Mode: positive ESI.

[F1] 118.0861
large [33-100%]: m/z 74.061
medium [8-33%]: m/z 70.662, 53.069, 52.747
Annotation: Ion formula C5H12NO2+; adduct and structure open. This scan alone may not settle the call. Eluted at 0.5 min. Energy setting: 35.
Annotated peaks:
- 74.061 = C3H8NO+ (C2H4O lost)

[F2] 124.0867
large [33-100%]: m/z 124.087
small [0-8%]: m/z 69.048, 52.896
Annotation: Ion formula C6H10N3+; adduct and structure open. This scan alone may not settle the call. Eluted at 0.8 min. Energy setting: 35.

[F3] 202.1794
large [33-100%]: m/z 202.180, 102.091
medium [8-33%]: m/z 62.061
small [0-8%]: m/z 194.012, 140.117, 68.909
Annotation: [M+H]+ of C11H23NO2, probably 4-Hydroxy-1-(2-hydroxyethyl)-2,2,6,6-tetramethylpiperidine, CC1(C)CC(O)CC(C)(C)N1CCO. Eluted at 0.4 min. Energy setting: 35.
Candidates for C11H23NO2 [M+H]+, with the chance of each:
- 0.77 4-Hydroxy-1-(2-hydroxyethyl)-2,2,6,6-tetramethylpiperidine, CC1(C)CC(O)CC(C)(C)N1CCO
- 0.23 not listed
Annotated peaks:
- 202.180 = C11H24NO2+ precursor
- 102.091 = C5H12NO+
- 62.061 = C2H8NO+

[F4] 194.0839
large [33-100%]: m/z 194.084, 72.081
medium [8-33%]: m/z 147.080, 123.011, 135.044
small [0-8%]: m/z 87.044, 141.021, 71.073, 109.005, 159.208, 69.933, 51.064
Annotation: Ion formula probably C7H16NO3S+. Eluted at 0.2 min. Energy setting: 35.
Annotated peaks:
- 194.084 = C7H16NO3S+ precursor
- 123.011 = C3H7O3S+ (C4H9N lost)
- 87.044 = C4H7O2+
- 72.081 = C4H10N+

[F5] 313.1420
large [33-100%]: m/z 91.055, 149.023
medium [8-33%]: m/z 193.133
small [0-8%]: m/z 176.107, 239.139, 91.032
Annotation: Likely Benzyl butyl phthalate, CCCCOC(=O)c1ccccc1C(=O)OCc1ccccc1 or a close isomer (C19H20O4, [M+H]+). Likely class: Benzene and substituted derivatives. Eluted at 0.6 min. Energy setting: 35.
Candidates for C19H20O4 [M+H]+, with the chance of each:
- 0.86 Benzyl butyl phthalate, CCCCOC(=O)c1ccccc1C(=O)OCc1ccccc1
- 0.14 not listed
Annotated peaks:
- 149.023 = C8H5O3+
- 91.055 = C7H7+

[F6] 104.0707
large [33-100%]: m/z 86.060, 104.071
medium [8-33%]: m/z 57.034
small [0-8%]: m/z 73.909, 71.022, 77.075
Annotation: Likely formula C4H9NO2 ([M+H]+, ion C4H10NO2+). Eluted at 0.4 min. Energy setting: 35.
Candidates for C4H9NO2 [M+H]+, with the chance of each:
- 0.38 3-aminoisobutanoic acid, CC(CN)C(=O)O
- 0.06 3-amino-2-hydroxybutanal, CC(N)C(O)C=O
- 0.06 HBA, CC(O)CC(N)=O
- 0.50 not listed
Annotated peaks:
- 104.071 = C4H10NO2+ precursor
- 86.060 = C4H8NO+ (H2O lost)
- 57.034 = C3H5O+ (CH5NO lost)

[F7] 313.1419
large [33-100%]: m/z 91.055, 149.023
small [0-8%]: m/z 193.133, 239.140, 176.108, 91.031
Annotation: Likely Benzyl butyl phthalate, CCCCOC(=O)c1ccccc1C(=O)OCc1ccccc1 or a close isomer (C19H20O4, [M+H]+). Likely class: Benzene and substituted derivatives. Eluted at 0.2 min. Energy setting: 35.
Candidates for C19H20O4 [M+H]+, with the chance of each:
- 0.86 Benzyl butyl phthalate, CCCCOC(=O)c1ccccc1C(=O)OCc1ccccc1
- 0.14 not listed
Annotated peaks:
- 149.023 = C8H5O3+
- 91.055 = C7H7+

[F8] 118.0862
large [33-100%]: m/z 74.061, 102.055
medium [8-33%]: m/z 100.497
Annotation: Ion formula C5H12NO2+; adduct and structure open. Eluted at 0.1 min. Energy setting: 35.
Annotated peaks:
- 102.055 = C4H8NO2+ (CH4 lost)
- 74.061 = C3H8NO+ (C2H4O lost)

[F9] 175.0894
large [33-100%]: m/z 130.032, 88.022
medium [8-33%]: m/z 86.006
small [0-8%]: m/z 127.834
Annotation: [M+H]+ of C7H14N2OS; best candidate, uncertain: N,N-dimethylmorpholine-4-carbothioamide, CN(C)C(=S)N1CCOCC1. Eluted at 0.4 min. Energy setting: 35.
Candidates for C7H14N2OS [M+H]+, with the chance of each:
- 0.59 N,N-dimethylmorpholine-4-carbothioamide, CN(C)C(=S)N1CCOCC1
- 0.41 not listed
Annotated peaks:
- 130.032 = C5H8NOS+ (C2H7N lost)
- 88.022 = C3H6NS+ (C4H9NO lost)
- 86.006 = C3H4NS+ (C4H11NO lost)

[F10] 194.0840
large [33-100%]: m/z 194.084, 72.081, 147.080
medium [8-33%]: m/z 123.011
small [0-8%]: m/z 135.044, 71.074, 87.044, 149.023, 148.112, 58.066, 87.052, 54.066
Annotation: Ion formula probably C7H16NO3S+. Eluted at 0.6 min. Energy setting: 35.
Annotated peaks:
- 194.084 = C7H16NO3S+ precursor
- 123.011 = C3H7O3S+ (C4H9N lost)
- 87.044 = C4H7O2+
- 72.081 = C4H10N+
- 58.066 = C3H8N+

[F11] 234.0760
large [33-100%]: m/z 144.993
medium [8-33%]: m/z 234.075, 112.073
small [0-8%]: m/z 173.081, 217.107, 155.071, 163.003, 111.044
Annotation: [M+Na]+ of C7H17NO4S; best candidate, uncertain: C[N+](C)(CCO)CCCS(=O)(=O)[O-]. Likely class: Organic sulfonic acids and derivatives. Eluted at 0.1 min. Energy setting: 35.
Candidates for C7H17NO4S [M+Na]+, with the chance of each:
- 0.59 C[N+](C)(CCO)CCCS(=O)(=O)[O-]
- 0.41 not listed
Annotated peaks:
- 234.075 = C7H17NNaO4S+ precursor
- 163.003 = C3H8NaO4S+ (C4H9N lost)
- 144.993 = C3H6NaO3S+ (C4H11NO lost)
- 112.073 = C4H11NNaO+

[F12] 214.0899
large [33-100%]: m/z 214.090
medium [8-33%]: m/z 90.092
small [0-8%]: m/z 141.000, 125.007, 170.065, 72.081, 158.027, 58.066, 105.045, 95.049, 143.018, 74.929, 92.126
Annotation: Ion formula probably C7H18NO4S+. What was isolated is the M+2 isotope of that ion. Eluted at 0.2 min. Energy setting: 35.

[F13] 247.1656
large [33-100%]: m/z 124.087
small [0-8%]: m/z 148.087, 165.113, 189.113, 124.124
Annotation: Ion formula probably C12H19N6+. Eluted at 0.2 min. Energy setting: 35.
Annotated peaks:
- 165.113 = C8H13N4+ (C4H6N2 lost)
- 148.087 = C8H10N3+ (C4H9N3 lost)
- 124.087 = C6H10N3+

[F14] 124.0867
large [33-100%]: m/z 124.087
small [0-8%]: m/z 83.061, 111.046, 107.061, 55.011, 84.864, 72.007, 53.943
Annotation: Ion formula C6H10N3+; adduct and structure open. Possibly formed in the source. Eluted at 0.4 min. Energy setting: 35.

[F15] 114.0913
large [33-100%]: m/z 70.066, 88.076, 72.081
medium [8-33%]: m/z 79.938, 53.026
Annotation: Likely formula C6H11NO ([M+H]+, ion C6H12NO+). Eluted at 0.4 min. Energy setting: 35.
Candidates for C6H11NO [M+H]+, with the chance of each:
- 0.14 2,4,5-trimethyl-2,5-dihydro-1,3-oxazole, CC1=NC(C)OC1C
- 0.86 not listed
Annotated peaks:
- 88.076 = C4H10NO+ (C2H2 lost)
- 72.081 = C4H10N+ (C2H2O lost)
- 70.066 = C4H8N+ (C2H4O lost)

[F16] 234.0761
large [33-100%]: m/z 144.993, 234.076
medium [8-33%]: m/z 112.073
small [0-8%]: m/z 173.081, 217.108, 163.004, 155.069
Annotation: [M+Na]+ of C7H17NO4S; best candidate, uncertain: C[N+](C)(CCO)CCCS(=O)(=O)[O-]. Likely class: Organic sulfonic acids and derivatives. Eluted at 0.5 min. Energy setting: 35.
Candidates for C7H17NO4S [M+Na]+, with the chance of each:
- 0.59 C[N+](C)(CCO)CCCS(=O)(=O)[O-]
- 0.41 not listed
Annotated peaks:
- 234.076 = C7H17NNaO4S+ precursor
- 163.004 = C3H8NaO4S+ (C4H9N lost)
- 144.993 = C3H6NaO3S+ (C4H11NO lost)
- 112.073 = C4H11NNaO+

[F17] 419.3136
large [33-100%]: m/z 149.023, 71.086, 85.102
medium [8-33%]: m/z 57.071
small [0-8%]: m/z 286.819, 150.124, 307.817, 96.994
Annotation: Likely formula C26H42O4 ([M+H]+, ion C26H43O4+). Likely class: Benzene and substituted derivatives. Eluted at 0.7 min. Energy setting: 35.
Candidates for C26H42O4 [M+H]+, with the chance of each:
- 0.30 Diisononyl phthalate, CC(C)CCCCCCOC(=O)c1ccccc1C(=O)OCCCCCCC(C)C
- 0.05 Bis(3,5,5-trimethylhexyl) phthalate, CC(CCOC(=O)c1ccccc1C(=O)OCCC(C)CC(C)(C)C)CC(C)(C)C
- 0.03 bis(2,4-dimethylheptyl) benzene-1,2-dicarboxylate, CCCC(C)CC(C)COC(=O)c1ccccc1C(=O)OCC(C)CC(C)CCC
- 0.62 not listed
Annotated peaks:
- 149.023 = C8H5O3+
- 85.102 = C6H13+
- 71.086 = C5H11+
- 57.071 = C4H9+

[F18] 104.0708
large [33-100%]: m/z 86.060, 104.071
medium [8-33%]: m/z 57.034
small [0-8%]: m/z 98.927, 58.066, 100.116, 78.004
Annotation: [M+H]+ of C4H9NO2; a weak lead is 3-aminoisobutanoic acid, CC(CN)C(=O)O or something close to it. Eluted at 0.0 min. Energy setting: 35.
Candidates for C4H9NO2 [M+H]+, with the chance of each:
- 0.40 3-aminoisobutanoic acid, CC(CN)C(=O)O
- 0.60 not listed
Annotated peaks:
- 104.071 = C4H10NO2+ precursor
- 86.060 = C4H8NO+ (H2O lost)
- 58.066 = C3H8N+ (CH2O2 lost)
- 57.034 = C3H5O+ (CH5NO lost)

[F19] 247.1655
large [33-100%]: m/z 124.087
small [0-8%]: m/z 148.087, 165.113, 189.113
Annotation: Ion formula probably C12H19N6+. Eluted at 0.6 min. Energy setting: 35.
Annotated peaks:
- 165.113 = C8H13N4+ (C4H6N2 lost)
- 148.087 = C8H10N3+ (C4H9N3 lost)
- 124.087 = C6H10N3+

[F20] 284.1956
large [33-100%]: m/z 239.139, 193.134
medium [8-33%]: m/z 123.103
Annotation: Ion formula probably C14H26N3O3+. This scan alone may not settle the call. Eluted at 0.2 min. Energy setting: 35.
Annotated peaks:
- 239.139 = C12H19N2O3+ (C2H7N lost)
- 193.134 = C11H17N2O+ (C3H9NO2 lost)

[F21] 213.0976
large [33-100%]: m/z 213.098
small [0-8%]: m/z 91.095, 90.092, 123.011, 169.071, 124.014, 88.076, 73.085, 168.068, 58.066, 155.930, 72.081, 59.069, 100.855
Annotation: Ion formula C7H18NO4S+; adduct and structure open. What was isolated is the M+1 isotope of that ion. Eluted at 0.6 min. Energy setting: 35.

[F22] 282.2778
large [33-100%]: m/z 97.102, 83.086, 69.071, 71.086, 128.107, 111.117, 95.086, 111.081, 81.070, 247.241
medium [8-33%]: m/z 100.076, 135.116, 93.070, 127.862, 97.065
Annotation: Likely formula C18H35NO ([M+H]+, ion C18H36NO+). Likely class: Fatty Acyls. Eluted at 0.5 min. Energy setting: 35.
Annotated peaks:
- 247.241 = C18H31+ (H2O + NH3 lost)
- 135.116 = C10H15+
- 128.107 = C7H14NO+
- 111.117 = C8H15+
- 111.081 = C7H11O+
- 100.076 = C5H10NO+
- 97.102 = C7H13+
- 97.065 = C6H9O+
- 95.086 = C7H11+
- 93.070 = C7H9+
- 83.086 = C6H11+
- 81.070 = C6H9+
- 71.086 = C5H11+
- 69.071 = C5H9+

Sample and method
Organism or sample type: Mus musculus
Acquired on: Thermo Q Exactive Orbitrap
Sample metadata: genotype: Akita diabetic dam; treatment: 13C-glucose infusion of dam for 3 hours; material: maternal serum; health: diabetic pregnancy (hyperglycemic); time: embryonic day 12
Data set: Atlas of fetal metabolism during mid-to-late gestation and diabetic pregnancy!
